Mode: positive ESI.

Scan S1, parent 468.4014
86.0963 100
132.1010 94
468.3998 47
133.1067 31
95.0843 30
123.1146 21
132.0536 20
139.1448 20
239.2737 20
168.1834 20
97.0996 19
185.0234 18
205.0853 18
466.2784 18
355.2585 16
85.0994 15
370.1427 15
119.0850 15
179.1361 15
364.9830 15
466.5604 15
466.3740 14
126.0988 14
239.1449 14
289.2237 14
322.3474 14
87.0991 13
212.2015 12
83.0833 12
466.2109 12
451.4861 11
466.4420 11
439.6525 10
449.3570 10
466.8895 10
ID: Ion formula probably C28H54NO4+. This scan alone may not settle the call. Eluted at 9.6 min.

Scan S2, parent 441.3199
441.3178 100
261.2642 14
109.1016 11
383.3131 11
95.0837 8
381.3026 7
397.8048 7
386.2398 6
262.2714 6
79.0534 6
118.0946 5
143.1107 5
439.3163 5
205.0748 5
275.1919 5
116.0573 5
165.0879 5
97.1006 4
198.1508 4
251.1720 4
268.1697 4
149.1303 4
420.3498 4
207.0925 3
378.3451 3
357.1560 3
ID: Small ions: 109.1016 C8H13+, 97.1006 C7H13+, 79.0534 C6H7+. Eluted at 7.6 min.

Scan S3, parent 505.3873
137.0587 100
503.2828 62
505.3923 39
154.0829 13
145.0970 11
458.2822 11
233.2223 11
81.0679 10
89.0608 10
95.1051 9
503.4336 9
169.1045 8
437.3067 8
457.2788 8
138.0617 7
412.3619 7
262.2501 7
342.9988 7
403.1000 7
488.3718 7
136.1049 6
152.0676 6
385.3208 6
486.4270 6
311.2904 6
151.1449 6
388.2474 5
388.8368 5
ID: Ion formula probably C31H53O5+. Eluted at 9.1 min.

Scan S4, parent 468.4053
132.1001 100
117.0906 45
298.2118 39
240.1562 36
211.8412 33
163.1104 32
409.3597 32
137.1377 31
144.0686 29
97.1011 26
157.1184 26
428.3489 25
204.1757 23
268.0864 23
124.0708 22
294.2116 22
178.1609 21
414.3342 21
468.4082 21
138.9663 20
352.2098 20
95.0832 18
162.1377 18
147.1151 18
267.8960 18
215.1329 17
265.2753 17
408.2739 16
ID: Ion formula probably C28H54NO4+. Much of the strong signal is not assigned to this ion. Eluted at 7.5 min.

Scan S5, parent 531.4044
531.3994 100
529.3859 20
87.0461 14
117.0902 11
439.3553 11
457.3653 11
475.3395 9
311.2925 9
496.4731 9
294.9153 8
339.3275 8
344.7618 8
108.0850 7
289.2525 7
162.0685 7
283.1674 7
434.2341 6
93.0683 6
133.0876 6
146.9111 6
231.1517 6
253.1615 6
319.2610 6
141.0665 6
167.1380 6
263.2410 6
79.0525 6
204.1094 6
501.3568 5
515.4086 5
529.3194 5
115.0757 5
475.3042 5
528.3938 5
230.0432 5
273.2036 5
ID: Ion formula probably C33H55O5+. Eluted at 8.6 min.

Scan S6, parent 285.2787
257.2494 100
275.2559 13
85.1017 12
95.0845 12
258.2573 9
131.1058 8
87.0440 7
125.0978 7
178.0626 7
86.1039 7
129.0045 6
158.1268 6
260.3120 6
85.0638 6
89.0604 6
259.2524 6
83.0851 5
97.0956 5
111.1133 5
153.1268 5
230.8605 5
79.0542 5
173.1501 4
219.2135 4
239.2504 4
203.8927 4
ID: The ion is C18H37O2+. Eluted at 8.8 min.

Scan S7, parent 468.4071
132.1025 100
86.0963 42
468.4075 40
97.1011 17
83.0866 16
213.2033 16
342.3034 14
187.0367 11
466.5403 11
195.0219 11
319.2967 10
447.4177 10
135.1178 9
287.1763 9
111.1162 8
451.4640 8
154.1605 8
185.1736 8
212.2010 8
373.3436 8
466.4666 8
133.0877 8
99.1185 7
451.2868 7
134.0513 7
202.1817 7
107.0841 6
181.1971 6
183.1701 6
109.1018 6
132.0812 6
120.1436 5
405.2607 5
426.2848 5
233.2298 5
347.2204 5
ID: Ion formula probably C28H54NO4+. This scan alone may not settle the call. Estimated probability 0.80. Eluted at 9.7 min.
Chance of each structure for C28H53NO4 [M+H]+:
- CCCCCCCCCCCC(CC1OC(=O)C1CCCCCC)OC(=O)C(N)CC(C)C, p=15%
- not listed, p=85%
Assigned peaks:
- m/z 468.4075 precursor
- m/z 373.3436 C26H45O+ (loss of C2H9NO3)
- m/z 319.2967 C22H39O+
- m/z 212.2010 C13H26NO+
- m/z 132.1025 C6H14NO2+
- m/z 132.0812 C9H10N+
- m/z 111.1162 C8H15+
- m/z 109.1018 C8H13+
- m/z 107.0841 C8H11+
- m/z 97.1011 C7H13+
- m/z 86.0963 C5H12N+

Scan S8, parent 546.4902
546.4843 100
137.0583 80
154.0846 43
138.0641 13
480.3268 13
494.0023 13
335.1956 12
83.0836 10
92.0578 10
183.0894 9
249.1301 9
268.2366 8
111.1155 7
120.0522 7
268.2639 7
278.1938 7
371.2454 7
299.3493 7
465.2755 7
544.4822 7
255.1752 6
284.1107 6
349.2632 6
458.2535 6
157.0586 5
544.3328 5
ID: [M+H]+ of C35H63NO3; a weak lead is CCCCCCCCCCCCCCCCCCCCCCCCCCC(=O)NCCc1ccc(O)c(O)c1 or something close to it. Estimated probability 0.58. Eluted at 9.8 min.
Chance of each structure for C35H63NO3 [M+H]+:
- CCCCCCCCCCCCCCCCCCCCCCCCCCC(=O)NCCc1ccc(O)c(O)c1, p=14%
- not listed, p=86%
Assigned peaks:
- m/z 546.4843 precursor
- m/z 268.2639 C17H34NO+
- m/z 255.1752 C18H23O+
- m/z 183.0894 C9H13NO3+•
- m/z 154.0846 C8H12NO2+
- m/z 137.0583 C8H9O2+
- m/z 111.1155 C8H15+

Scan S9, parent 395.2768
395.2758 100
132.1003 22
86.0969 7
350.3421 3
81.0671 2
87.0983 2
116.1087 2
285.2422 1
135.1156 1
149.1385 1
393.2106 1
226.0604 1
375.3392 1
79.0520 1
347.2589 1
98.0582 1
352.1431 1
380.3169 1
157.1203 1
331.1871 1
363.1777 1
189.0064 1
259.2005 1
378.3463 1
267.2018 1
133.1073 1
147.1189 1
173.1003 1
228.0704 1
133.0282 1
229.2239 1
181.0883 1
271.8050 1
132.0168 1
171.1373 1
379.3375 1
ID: Small ions: 149.1385 C5H17N4O+, 86.0969 C5H12N+. Commonly read as 86.0969 (leucine or isoleucine immonium), though other structures fit. Eluted at 7.6 min.

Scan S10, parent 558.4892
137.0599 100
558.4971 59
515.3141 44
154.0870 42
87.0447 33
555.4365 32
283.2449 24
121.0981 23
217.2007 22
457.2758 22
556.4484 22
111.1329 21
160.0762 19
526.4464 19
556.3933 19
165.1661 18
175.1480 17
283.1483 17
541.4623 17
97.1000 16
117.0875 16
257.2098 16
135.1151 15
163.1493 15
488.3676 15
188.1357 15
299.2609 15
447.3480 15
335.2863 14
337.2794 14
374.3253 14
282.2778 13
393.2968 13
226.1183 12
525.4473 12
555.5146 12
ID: Precursor loses NH3 to 541.4623. Small ions: 97.1000 C7H13+, 87.0447 C4H7O2+. Eluted at 9.6 min.

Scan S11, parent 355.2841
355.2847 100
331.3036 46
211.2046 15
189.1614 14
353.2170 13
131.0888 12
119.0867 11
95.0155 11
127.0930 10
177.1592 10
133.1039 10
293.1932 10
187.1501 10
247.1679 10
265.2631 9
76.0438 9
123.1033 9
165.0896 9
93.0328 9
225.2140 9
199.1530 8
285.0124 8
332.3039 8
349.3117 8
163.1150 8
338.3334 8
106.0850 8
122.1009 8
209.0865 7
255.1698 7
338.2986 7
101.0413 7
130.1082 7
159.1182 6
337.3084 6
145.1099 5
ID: Ion formula probably C21H39O4+. This scan alone may not settle the call. Eluted at 7.6 min.

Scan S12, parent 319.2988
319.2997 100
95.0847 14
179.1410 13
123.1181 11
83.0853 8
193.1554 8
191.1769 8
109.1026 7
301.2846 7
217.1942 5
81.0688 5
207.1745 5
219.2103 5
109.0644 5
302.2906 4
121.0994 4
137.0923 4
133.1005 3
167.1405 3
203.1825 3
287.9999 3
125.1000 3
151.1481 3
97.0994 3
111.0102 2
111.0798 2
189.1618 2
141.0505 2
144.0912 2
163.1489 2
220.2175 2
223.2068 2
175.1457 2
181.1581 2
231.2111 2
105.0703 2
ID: The ion is C22H39O+. Eluted at 8.2 min.

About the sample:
Species: Homo sapiens
MS platform: maXis impact HD
Material: stool (fecal swab)
Extract: 90% ethanol-water
Method: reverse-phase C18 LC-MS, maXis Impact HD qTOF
Dataset: American Gut Phase 1 - Metabolomics
